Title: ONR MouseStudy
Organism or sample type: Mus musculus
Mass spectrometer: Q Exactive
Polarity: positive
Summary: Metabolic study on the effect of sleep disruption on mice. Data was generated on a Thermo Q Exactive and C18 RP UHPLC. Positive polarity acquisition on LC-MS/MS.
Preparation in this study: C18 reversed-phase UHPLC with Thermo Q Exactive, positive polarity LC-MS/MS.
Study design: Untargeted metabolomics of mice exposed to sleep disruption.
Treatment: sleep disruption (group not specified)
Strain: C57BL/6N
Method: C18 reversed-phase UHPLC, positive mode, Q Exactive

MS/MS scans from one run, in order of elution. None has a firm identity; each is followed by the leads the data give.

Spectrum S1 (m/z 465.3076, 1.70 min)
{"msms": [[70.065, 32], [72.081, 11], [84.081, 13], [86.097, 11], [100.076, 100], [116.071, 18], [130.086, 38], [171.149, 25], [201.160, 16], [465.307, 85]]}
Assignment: Ion C24H41N4O5+, likely [M+H]+ of C24H40N4O5; structure open. Confidence 0.75.
Annotated peaks: 70.065 C4H8N+ | 72.081 C4H10N+ | 84.081 C5H10N+ | 86.097 C5H12N+ | 100.076 C5H10NO+ | 116.071 C5H10NO2+ | 130.086 C6H12NO2+ | 171.149 C9H19N2O+ | 201.160 C10H21N2O2+ | 465.307 C24H41N4O5+ (precursor)
Structure candidates for C24H40N4O5 [M+H]+, most likely first: CC(=O)NCCCNCCCCN(CCCNC(=O)C(C)O)C(=O)CCc1ccc(O)cc1 (in silico), p=11% | none of these, p=89%

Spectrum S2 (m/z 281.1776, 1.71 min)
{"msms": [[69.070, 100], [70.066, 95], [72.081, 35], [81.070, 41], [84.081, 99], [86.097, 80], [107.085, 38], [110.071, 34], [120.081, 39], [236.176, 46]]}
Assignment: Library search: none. Formula candidates: C16H26ClN2+ 0.19. Low-mass fragments fit 120.081 C8H10N+, 107.085 C8H11+, 86.097 C5H12N+, 84.081 C5H10N+, 81.070 C6H9+, 72.081 C4H10N+, 70.066 C4H8N+, 69.070 C5H9+.

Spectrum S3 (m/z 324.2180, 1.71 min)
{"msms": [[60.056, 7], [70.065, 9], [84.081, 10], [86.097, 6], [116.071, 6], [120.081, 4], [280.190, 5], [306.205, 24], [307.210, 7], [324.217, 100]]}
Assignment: Ion C18H30NO4+, likely [M+H]+ of C18H29NO4; structure open. Confidence 0.73.
Annotated peaks: 70.065 C4H8N+ | 84.081 C5H10N+ | 86.097 C5H12N+ | 116.071 C5H10NO2+ | 120.081 C8H10N+ | 280.190 C16H26NO3+ | 306.205 C18H28NO3+ | 324.217 C18H30NO4+ (precursor)

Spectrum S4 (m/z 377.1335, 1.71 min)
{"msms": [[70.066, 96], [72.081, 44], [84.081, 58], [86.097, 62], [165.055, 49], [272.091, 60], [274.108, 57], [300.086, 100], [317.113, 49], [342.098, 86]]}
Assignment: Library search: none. Formula candidates: C18H21N2O7+ 0.42. Precursor loses H2O + NH3 to 342.098, C2H4O2 to 317.113. Low-mass fragments fit 86.097 C5H12N+, 84.081 C5H10N+, 72.081 C4H10N+, 70.066 C4H8N+.

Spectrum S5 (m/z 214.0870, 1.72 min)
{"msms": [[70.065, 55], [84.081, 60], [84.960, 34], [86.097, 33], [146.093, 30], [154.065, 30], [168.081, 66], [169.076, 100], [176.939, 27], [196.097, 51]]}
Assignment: Ion formula probably C13H12NO2+. This spectrum alone may not be enough to confirm it.

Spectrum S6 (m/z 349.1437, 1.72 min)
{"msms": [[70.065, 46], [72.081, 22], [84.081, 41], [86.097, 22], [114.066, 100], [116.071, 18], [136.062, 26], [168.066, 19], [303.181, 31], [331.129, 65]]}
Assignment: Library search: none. No confident formula. Low-mass fragments fit 168.066 C8H10NO3+, 116.071 C5H10NO2+, 86.097 C5H12N+, 84.081 C5H10N+, 72.081 C4H10N+, 70.065 C4H8N+.

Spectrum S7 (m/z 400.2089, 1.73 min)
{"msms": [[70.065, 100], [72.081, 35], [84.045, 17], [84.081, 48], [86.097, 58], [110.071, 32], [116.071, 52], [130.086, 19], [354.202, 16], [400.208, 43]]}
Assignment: Ion formula probably C18H30N3O7+. Another ion of the same compound would help confirm this. Confidence 0.69.
Annotated peaks: 70.065 C4H8N+ | 72.081 C4H10N+ | 84.045 C4H6NO+ | 84.081 C5H10N+ | 86.097 C5H12N+ | 110.071 C5H8N3+ | 116.071 C5H10NO2+ | 130.086 C6H12NO2+ | 354.202 C17H28N3O5+ | 400.208 C18H30N3O7+ (precursor)

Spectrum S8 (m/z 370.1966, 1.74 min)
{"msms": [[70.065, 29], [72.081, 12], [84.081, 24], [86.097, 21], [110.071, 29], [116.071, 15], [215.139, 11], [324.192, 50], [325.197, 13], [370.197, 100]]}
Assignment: Ion C17H28N3O6+, likely [M+H]+ of C17H27N3O6; structure open. This scan alone may not settle the call. Confidence 0.81.
Annotated peaks: 70.065 C4H8N+ | 72.081 C4H10N+ | 84.081 C5H10N+ | 86.097 C5H12N+ | 110.071 C5H8N3+ | 116.071 C5H10NO2+ | 215.139 C10H19N2O3+ | 324.192 C16H26N3O4+ | 370.197 C17H28N3O6+ (precursor)
Structure candidates for C17H27N3O6 [M+H]+, most likely first: O=C(O)CCCCCCCCC(O)C(=O)NC(Cc1cnc[nH]1)C(=O)O (in silico), p=7% | O=C(O)CCCCCCCC(O)CC(=O)NC(Cc1cnc[nH]1)C(=O)O (in silico), p=4% | none of these, p=89%

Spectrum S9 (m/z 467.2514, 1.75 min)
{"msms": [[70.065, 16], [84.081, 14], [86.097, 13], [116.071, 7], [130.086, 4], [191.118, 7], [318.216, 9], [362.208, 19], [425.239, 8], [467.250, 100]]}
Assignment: Ion formula probably C22H35N4O7+. Confidence 0.72.
Annotated peaks: 70.065 C4H8N+ | 84.081 C5H10N+ | 86.097 C5H12N+ | 116.071 C5H10NO2+ | 130.086 C6H12NO2+ | 191.118 C11H15N2O+ | 318.216 C18H28N3O2+ | 362.208 C19H28N3O4+ | 425.239 C20H33N4O6+ | 467.250 C22H35N4O7+ (precursor)

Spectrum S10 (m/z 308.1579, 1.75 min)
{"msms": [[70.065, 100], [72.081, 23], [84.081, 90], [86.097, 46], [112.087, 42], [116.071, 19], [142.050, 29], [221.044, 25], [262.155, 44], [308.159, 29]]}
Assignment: Ion formula probably C15H22N3O4+. This scan alone may not settle the call. Confidence 0.82.
Annotated peaks: 70.065 C4H8N+ | 72.081 C4H10N+ | 84.081 C5H10N+ | 86.097 C5H12N+ | 112.087 C5H10N3+ | 116.071 C5H10NO2+ | 142.050 C6H8NO3+ | 262.155 C14H20N3O2+ | 308.159 C15H22N3O4+ (precursor)

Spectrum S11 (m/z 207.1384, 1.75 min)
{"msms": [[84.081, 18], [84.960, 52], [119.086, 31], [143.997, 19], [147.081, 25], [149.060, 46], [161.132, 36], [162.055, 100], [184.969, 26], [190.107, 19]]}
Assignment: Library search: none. No confident formula. Precursor loses CH2O2 to 161.132. Low-mass fragments fit 161.132 C12H17+, 119.086 C9H11+, 84.081 C5H10N+.

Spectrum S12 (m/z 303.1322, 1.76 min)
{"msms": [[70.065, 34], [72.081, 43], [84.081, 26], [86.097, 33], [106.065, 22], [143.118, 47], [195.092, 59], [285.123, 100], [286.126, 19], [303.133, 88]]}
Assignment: [M+H]+ of C16H18N2O4; best candidate, uncertain: Aspergillspin B, OCC(O)C(O)CC(O)c1nccc2c1[nH]c1ccccc12. Confidence 0.51.
Annotated peaks: 70.065 C4H8N+ | 72.081 C4H10N+ | 84.081 C5H10N+ | 86.097 C5H12N+ | 106.065 C7H8N+ | 195.092 C13H11N2+ | 285.123 C16H17N2O3+ | 303.133 C16H19N2O4+ (precursor)
Structure candidates for C16H18N2O4 [M+H]+, most likely first: Aspergillspin B, OCC(O)C(O)CC(O)c1nccc2c1[nH]c1ccccc12, p=51% | none of these, p=49%

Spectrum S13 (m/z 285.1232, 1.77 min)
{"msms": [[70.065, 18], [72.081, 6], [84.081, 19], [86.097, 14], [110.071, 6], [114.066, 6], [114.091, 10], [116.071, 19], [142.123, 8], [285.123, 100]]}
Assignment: Ion formula probably C16H17N2O3+. This scan alone may not settle the call. Confidence 0.86.
Annotated peaks: 70.065 C4H8N+ | 72.081 C4H10N+ | 84.081 C5H10N+ | 114.091 C6H12NO+ | 116.071 C5H10NO2+ | 285.123 C16H17N2O3+ (precursor)

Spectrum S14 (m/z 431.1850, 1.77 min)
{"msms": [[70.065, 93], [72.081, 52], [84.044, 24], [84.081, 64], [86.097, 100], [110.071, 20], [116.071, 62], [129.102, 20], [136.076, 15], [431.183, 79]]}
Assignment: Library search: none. No confident formula. Low-mass fragments fit 116.071 C5H10NO2+, 86.097 C5H12N+, 84.081 C5H10N+, 84.044 C4H6NO+, 72.081 C4H10N+, 70.065 C4H8N+.

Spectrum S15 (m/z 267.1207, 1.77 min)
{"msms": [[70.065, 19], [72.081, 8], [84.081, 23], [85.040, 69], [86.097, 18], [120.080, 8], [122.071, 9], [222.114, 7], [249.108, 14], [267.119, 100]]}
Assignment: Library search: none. Formula candidates: C10H15N6O3+ 0.53. If right, neutral C10H14N6O3, [M+H]+. Assuming C10H15N6O3+: fragments: 249.108 C10H13N6O2+, 122.071 C6H8N3+, 86.097 C5H12N+, 85.040 C3H5N2O+, 84.081 C5H10N+, 72.081 C4H10N+, 70.065 C4H8N+.

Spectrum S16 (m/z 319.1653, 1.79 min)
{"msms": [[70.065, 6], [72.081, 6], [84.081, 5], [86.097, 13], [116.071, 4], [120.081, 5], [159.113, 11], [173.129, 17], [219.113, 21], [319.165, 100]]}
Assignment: Ion C17H23N2O4+, likely [M+H]+ of C17H22N2O4; structure open. This scan alone may not settle the call. Confidence 0.72.
Annotated peaks: 70.065 C4H8N+ | 72.081 C4H10N+ | 84.081 C5H10N+ | 86.097 C5H12N+ | 116.071 C5H10NO2+ | 120.081 C8H10N+ | 159.113 C7H15N2O2+ | 173.129 C8H17N2O2+ | 219.113 C12H15N2O2+ | 319.165 C17H23N2O4+ (precursor)

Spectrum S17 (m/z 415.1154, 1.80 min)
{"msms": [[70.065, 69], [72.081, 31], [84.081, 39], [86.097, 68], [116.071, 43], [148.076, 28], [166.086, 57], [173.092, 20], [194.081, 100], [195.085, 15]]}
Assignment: Ion formula probably C20H19N2O8+. This scan alone may not settle the call. Confidence 0.50.
Annotated peaks: 70.065 C4H8N+ | 72.081 C4H10N+ | 84.081 C5H10N+ | 116.071 C5H10NO2+ | 148.076 C9H10NO+ | 166.086 C9H12NO2+ | 194.081 C10H12NO3+

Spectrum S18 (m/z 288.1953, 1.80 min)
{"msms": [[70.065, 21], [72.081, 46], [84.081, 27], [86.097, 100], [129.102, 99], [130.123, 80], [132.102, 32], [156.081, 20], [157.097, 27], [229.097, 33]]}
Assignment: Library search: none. No confident formula. Low-mass fragments fit 156.081 C11H10N+, 86.097 C5H12N+, 84.081 C5H10N+, 72.081 C4H10N+, 70.065 C4H8N+.

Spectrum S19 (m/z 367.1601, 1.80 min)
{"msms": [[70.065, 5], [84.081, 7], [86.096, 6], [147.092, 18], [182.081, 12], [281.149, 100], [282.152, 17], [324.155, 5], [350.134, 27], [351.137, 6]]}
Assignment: Ion formula probably C16H23N4O6+. This scan alone may not settle the call. Confidence 0.76.
Annotated peaks: 70.065 C4H8N+ | 84.081 C5H10N+ | 86.096 C5H12N+ | 147.092 C9H11N2+ | 182.081 C9H12NO3+ | 281.149 C14H21N2O4+ | 324.155 C15H22N3O5+ | 350.134 C16H20N3O6+

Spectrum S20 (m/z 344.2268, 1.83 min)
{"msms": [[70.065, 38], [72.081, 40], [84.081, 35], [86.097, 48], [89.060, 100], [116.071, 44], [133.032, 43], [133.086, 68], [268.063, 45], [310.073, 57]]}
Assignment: Ion formula probably C14H34NO8+. Confidence 0.76.
Annotated peaks: 89.060 C4H9O2+

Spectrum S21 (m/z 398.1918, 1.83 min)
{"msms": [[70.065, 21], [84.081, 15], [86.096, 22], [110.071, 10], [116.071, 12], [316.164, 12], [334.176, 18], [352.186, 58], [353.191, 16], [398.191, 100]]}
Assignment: Ion formula probably C18H28N3O7+. Confidence 0.72.
Annotated peaks: 70.065 C4H8N+ | 84.081 C5H10N+ | 86.096 C5H12N+ | 110.071 C5H8N3+ | 116.071 C5H10NO2+ | 316.164 C17H22N3O3+ | 334.176 C17H24N3O4+ | 352.186 C17H26N3O5+ | 398.191 C18H28N3O7+ (precursor)

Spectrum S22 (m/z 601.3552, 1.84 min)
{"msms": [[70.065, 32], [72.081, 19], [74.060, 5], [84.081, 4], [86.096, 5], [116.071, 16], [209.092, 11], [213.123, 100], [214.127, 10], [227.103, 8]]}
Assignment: Ion formula probably C27H49N6O9+. Confidence 0.88.
Annotated peaks: 70.065 C4H8N+ | 72.081 C4H10N+ | 74.060 C3H8NO+ | 86.096 C5H12N+ | 116.071 C5H10NO2+ | 209.092 C10H13N2O3+ | 213.123 C10H17N2O3+

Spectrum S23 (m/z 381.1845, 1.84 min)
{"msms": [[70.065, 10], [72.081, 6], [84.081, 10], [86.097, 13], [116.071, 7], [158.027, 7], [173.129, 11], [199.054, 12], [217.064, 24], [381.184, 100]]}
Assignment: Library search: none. Formula candidates: C19H29N2O4S+ 0.21. Low-mass fragments fit 116.071 C5H10NO2+, 86.097 C5H12N+, 84.081 C5H10N+, 72.081 C4H10N+, 70.065 C4H8N+.

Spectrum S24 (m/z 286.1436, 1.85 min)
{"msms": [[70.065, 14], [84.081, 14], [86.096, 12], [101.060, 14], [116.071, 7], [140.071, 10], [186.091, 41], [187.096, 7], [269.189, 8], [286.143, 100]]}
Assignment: Composition C17H20NO3+; not identified further. This scan alone may not settle the call. Confidence 0.95.
Annotated peaks: 70.065 C4H8N+ | 84.081 C5H10N+ | 86.096 C5H12N+ | 101.060 C5H9O2+ | 116.071 C5H10NO2+ | 140.071 C7H10NO2+ | 186.091 C12H12NO+ | 286.143 C17H20NO3+ (precursor)

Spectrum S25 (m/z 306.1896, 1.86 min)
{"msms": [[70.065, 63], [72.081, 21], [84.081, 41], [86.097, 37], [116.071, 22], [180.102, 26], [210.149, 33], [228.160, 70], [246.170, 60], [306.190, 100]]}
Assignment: Ion C14H28NO6+, likely [M+H]+ of C14H27NO6; structure open. Confidence 0.86.
Annotated peaks: 70.065 C4H8N+ | 72.081 C4H10N+ | 84.081 C5H10N+ | 86.097 C5H12N+ | 116.071 C5H10NO2+ | 210.149 C12H20NO2+ | 228.160 C12H22NO3+ | 246.170 C12H24NO4+ | 306.190 C14H28NO6+ (precursor)

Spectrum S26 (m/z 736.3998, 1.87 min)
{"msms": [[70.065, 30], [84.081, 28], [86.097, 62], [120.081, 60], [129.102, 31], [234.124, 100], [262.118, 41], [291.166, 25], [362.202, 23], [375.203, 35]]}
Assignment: Ion C33H54N9O10+, likely [M+H]+ of C33H53N9O10; structure open. Confidence 0.86.
Annotated peaks: 70.065 C4H8N+ | 84.081 C5H10N+ | 86.097 C5H12N+ | 120.081 C8H10N+ | 129.102 C6H13N2O+ | 234.124 C12H16N3O2+ | 262.118 C13H16N3O3+ | 362.202 C14H28N5O6+
Structure candidates for C33H53N9O10 [M+H]+, most likely first: CC(C)CC(NC(=O)C(Cc1ccccc1)NC(=O)C(N)CC(N)=O)C(=O)NC(C)C(=O)NCC(=O)NC(CO)C(=O)NC(CCCCN)C(=O)O (in silico), p=16% | none of these, p=84%

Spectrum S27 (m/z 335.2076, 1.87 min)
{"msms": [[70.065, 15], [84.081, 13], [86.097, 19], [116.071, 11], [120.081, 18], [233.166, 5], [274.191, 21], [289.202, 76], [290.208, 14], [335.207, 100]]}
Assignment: Ion formula probably C17H27N4O3+. This scan alone may not settle the call. Confidence 0.81.
Annotated peaks: 70.065 C4H8N+ | 84.081 C5H10N+ | 86.097 C5H12N+ | 116.071 C5H10NO2+ | 120.081 C8H10N+ | 233.166 C14H21N2O+ | 274.191 C16H24N3O+ | 289.202 C16H25N4O+ | 335.207 C17H27N4O3+ (precursor)

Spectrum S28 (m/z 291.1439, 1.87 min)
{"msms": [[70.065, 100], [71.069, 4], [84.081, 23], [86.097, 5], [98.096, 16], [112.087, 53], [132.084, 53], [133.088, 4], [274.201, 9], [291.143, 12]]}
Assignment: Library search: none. No confident formula. Low-mass fragments fit 98.096 C6H12N+, 84.081 C5H10N+, 70.065 C4H8N+.

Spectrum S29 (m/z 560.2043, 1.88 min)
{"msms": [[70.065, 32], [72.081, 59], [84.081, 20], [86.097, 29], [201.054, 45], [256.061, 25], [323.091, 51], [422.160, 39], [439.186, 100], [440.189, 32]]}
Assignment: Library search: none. No confident formula. Low-mass fragments fit 86.097 C5H12N+, 84.081 C5H10N+, 72.081 C4H10N+, 70.065 C4H8N+.

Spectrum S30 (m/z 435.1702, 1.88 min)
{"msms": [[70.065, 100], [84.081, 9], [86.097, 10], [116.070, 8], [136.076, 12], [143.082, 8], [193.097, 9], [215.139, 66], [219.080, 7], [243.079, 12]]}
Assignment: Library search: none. Formula candidates: C20H27N4O5S+ 0.41. Low-mass fragments fit 116.070 C5H10NO2+, 86.097 C5H12N+, 84.081 C5H10N+, 70.065 C4H8N+.

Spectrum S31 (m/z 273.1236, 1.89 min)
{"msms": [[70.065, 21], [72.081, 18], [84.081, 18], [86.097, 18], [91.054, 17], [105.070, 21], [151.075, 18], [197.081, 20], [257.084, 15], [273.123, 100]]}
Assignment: Ion formula probably C15H17N2O3+. Confidence 0.50.
Annotated peaks: 70.065 C4H8N+ | 72.081 C4H10N+ | 84.081 C5H10N+ | 86.097 C5H12N+ | 91.054 C7H7+ | 105.070 C8H9+ | 151.075 C9H11O2+ | 273.123 C15H17N2O3+ (precursor)
Structure candidates for C15H16N2O3 [M+H]+, most likely first: 4-(9H-Pyrido[3,4-b]indol-1-yl)-1,2,4-butanetriol, OCC(O)CC(O)c1nccc2c1[nH]c1ccccc12, p=23% | OCC(O)C(O)Cc1nccc2c1[nH]c1ccccc12 (in silico), p=4% | none of these, p=73%

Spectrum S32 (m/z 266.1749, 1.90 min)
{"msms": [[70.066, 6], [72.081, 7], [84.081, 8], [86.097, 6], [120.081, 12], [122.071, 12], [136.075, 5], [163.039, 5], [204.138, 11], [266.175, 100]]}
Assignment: Composition C15H24NO3+; not identified further. Confidence 0.99.
Annotated peaks: 70.066 C4H8N+ | 72.081 C4H10N+ | 84.081 C5H10N+ | 86.097 C5H12N+ | 120.081 C8H10N+ | 136.075 C8H10NO+ | 204.138 C13H18NO+ | 266.175 C15H24NO3+ (precursor)

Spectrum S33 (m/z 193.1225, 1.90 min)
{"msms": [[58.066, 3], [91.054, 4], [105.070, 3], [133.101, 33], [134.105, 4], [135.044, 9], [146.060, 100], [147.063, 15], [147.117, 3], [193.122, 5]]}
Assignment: Ion formula probably C12H17O2+. Some main peaks are unassigned, so the spectrum may be mixed.

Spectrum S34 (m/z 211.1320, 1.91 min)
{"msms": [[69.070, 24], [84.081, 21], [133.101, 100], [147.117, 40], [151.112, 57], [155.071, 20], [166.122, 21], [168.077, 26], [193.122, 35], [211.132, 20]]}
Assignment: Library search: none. No confident formula. Precursor loses H2O to 193.122, C4H8 to 155.071, C2H4O2 to 151.112, CH2O2 + H2O to 147.117. Low-mass fragments fit 147.117 C11H15+, 69.070 C5H9+.
